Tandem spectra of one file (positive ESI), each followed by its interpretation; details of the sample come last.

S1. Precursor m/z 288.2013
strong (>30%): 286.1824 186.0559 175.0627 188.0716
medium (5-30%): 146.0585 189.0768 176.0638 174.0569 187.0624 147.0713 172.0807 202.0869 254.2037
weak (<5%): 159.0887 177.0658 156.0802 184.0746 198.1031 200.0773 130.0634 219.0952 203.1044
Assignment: Likely calcium adduct ion: CaC17H30N+. Confidence 0.56. RT 452 s.

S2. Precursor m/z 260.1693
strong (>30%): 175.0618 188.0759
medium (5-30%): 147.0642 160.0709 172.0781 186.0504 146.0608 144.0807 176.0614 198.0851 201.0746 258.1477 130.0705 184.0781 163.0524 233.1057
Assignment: Likely calcium adduct ion: CaC15H26N+. A better scan would help confirm this. Confidence 0.75. RT 482 s.

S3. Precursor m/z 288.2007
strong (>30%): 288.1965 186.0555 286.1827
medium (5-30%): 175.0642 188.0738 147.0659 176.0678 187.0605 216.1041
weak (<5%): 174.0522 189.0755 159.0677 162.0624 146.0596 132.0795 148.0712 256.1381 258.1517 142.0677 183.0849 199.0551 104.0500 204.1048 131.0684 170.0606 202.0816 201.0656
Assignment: Likely calcium adduct ion: CaC17H30N+. Confidence 0.56. RT 461 s.

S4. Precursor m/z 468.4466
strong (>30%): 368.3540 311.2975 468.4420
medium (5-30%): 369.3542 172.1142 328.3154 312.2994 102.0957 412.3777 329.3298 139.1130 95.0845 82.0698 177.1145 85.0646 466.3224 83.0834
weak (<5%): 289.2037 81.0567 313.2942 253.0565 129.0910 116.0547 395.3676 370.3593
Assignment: Tentatively CCCCCCCCCCCCCCCCCC(=O)OCCN1C(C)(C)CC(O)CC1(C)C or a related isomer (C29H57NO3, [M+H]+). Confidence 0.61. RT 461 s.
Peak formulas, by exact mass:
  85.0646 C5H9O+
  95.0845 C7H11+
  139.1130 C9H15O+
  311.2975 C20H39O2+
  368.3540 C23H46NO2+
  369.3542 C27H45+
  412.3777 C25H50NO3+
  468.4420 C29H58NO3+ precursor
Chance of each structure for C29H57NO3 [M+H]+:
  61% CCCCCCCCCCCCCCCCCC(=O)OCCN1C(C)(C)CC(O)CC1(C)C
  39% not listed

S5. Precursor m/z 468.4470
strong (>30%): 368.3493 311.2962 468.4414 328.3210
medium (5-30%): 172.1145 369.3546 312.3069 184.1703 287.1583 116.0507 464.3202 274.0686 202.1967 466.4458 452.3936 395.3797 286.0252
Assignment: Best ion formula, uncertain: C29H58NO3+. A better scan would help confirm this. Confidence 0.70. RT 465 s.
Peak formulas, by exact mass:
  184.1703 C11H22NO+
  311.2962 C20H39O2+
  328.3210 C20H42NO2+
  368.3493 C23H46NO2+
  468.4414 C29H58NO3+ precursor
Chance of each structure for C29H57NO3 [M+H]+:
  43% CCCCCCCCCCCCCCCCCC(=O)OCCN1C(C)(C)CC(O)CC1(C)C
  57% not listed

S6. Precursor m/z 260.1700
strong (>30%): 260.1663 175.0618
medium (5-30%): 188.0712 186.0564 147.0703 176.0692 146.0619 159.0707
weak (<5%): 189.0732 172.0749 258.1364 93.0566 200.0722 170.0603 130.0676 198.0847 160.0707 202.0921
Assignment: Likely calcium adduct ion: CaC15H26N+. A better scan would help confirm this. Confidence 0.70. RT 467 s.

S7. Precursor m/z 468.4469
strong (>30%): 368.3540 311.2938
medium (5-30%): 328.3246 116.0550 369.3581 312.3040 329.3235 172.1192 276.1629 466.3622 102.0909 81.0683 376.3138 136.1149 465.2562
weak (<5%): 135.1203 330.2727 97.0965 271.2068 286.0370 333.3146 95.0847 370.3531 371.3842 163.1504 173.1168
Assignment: Tentatively CCCCCCCCCCCCCCCCCC(=O)OCCN1C(C)(C)CC(O)CC1(C)C or a related isomer (C29H57NO3, [M+H]+). A better scan would help confirm this. Confidence 0.55. RT 451 s.
Peak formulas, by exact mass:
  81.0683 C6H9+
  95.0847 C7H11+
  102.0909 C5H12NO+
  311.2938 C20H39O2+
  328.3246 C20H42NO2+
  368.3540 C23H46NO2+
  371.3842 C24H51O2+
Chance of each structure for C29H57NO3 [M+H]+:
  55% CCCCCCCCCCCCCCCCCC(=O)OCCN1C(C)(C)CC(O)CC1(C)C
  45% not listed

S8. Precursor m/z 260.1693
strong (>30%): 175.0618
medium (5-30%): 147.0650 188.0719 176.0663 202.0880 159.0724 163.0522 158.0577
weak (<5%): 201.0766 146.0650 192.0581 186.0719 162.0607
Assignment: Likely calcium adduct ion: CaC15H26N+. A better scan would help confirm this. Confidence 0.70. RT 479 s.

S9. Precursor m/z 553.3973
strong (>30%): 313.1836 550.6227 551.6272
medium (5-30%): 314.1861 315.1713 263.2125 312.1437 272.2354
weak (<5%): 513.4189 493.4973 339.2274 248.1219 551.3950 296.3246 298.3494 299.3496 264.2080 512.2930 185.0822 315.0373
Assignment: Best ion formula, uncertain: C30H58NaO5S+. A better scan would help confirm this. Confidence 0.60. RT 463 s.
Chance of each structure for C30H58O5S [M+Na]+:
  20% Didodecyl 3,3'-sulphinylbispropionate, CCCCCCCCCCCCOC(=O)CC[S+]([O-])CCC(=O)OCCCCCCCCCCCC
  80% not listed

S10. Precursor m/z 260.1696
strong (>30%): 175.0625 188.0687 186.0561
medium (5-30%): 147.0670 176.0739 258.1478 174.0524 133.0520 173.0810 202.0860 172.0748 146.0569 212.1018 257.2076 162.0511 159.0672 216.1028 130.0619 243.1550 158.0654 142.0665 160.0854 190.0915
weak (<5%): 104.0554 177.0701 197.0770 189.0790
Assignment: Likely calcium adduct ion: CaC15H26N+. A better scan would help confirm this. Confidence 0.63. RT 457 s.

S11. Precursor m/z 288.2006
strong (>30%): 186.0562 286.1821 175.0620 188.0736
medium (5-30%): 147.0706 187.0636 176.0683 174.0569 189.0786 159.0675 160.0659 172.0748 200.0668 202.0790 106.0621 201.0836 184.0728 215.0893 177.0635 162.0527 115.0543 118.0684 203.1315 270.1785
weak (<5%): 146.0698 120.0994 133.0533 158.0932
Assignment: Likely calcium adduct ion: CaC17H30N+. Confidence 0.56. RT 475 s.

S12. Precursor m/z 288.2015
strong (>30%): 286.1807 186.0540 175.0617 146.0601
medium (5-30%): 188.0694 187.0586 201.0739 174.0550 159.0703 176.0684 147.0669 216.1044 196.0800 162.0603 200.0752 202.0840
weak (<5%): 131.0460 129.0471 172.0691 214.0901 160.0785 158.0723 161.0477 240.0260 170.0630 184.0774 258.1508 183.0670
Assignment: Likely calcium adduct ion: CaC17H30N+. Confidence 0.56. RT 454 s.

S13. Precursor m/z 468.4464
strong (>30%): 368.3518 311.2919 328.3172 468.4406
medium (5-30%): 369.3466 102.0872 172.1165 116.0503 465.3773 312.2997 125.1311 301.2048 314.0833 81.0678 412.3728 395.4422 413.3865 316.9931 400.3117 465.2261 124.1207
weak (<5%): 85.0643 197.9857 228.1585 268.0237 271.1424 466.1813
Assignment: Tentatively CCCCCCCCCCCCCCCCCC(=O)OCCN1C(C)(C)CC(O)CC1(C)C or a related isomer (C29H57NO3, [M+H]+). Confidence 0.58. RT 455 s.
Peak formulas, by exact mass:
  85.0643 C5H9O+
  125.1311 C9H17+
  228.1585 C12H22NO3+
  311.2919 C20H39O2+
  328.3172 C20H42NO2+
  368.3518 C23H46NO2+
  468.4406 C29H58NO3+ precursor
Chance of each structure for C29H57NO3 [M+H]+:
  58% CCCCCCCCCCCCCCCCCC(=O)OCCN1C(C)(C)CC(O)CC1(C)C
  42% not listed

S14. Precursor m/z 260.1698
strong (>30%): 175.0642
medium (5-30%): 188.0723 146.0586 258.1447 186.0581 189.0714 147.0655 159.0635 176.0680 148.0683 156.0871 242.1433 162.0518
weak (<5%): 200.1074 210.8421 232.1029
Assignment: Likely calcium adduct ion: CaC15H26N+. A better scan would help confirm this. Confidence 0.70. RT 459 s.

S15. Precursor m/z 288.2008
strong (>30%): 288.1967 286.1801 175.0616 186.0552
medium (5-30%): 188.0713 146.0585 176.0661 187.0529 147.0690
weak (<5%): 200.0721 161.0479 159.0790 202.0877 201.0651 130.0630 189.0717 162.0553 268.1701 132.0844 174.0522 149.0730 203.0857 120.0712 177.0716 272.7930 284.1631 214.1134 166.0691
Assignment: Likely calcium adduct ion: CaC17H30N+. Confidence 0.56. RT 463 s.

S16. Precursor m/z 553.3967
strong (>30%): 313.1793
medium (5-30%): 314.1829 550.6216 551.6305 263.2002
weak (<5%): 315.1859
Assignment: Best ion formula, uncertain: C30H58NaO5S+. Another ion of the same compound would help confirm this. Confidence 0.53. RT 459 s.
Peak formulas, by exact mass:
  313.1793 C15H30NaO3S+

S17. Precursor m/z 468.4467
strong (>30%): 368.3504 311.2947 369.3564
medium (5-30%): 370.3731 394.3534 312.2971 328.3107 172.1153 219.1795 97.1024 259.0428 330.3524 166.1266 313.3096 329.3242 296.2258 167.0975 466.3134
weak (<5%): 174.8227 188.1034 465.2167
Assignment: Best ion formula, uncertain: C29H58NO3+. A better scan would help confirm this. Confidence 0.67. RT 463 s.
Peak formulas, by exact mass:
  97.1024 C7H13+
  311.2947 C20H39O2+
  313.3096 C20H41O2+
  368.3504 C23H46NO2+
Chance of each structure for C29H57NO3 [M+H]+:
  15% CCCCCCCCCCCCCCCCCC(=O)OCCN1C(C)(C)CC(O)CC1(C)C
  85% not listed

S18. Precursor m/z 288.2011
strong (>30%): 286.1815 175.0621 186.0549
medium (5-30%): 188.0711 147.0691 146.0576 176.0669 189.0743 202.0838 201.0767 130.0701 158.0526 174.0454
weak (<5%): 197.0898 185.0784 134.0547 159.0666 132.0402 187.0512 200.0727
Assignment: Likely calcium adduct ion: CaC17H30N+. Confidence 0.56. RT 473 s.

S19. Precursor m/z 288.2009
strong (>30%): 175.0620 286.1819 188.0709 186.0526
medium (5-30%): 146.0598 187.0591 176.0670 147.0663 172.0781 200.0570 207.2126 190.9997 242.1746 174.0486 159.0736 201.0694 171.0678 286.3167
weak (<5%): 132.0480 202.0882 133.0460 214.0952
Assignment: Likely calcium adduct ion: CaC17H30N+. Confidence 0.56. RT 482 s.

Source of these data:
Species: Pseudomonas aeruginosa
Mass spectrometer: microTOF LC
Genotype: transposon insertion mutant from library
Extract: ethyl acetate/methanol
Strain: PA14
Study: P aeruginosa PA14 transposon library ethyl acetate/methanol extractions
Keywords: proteomics
Accession: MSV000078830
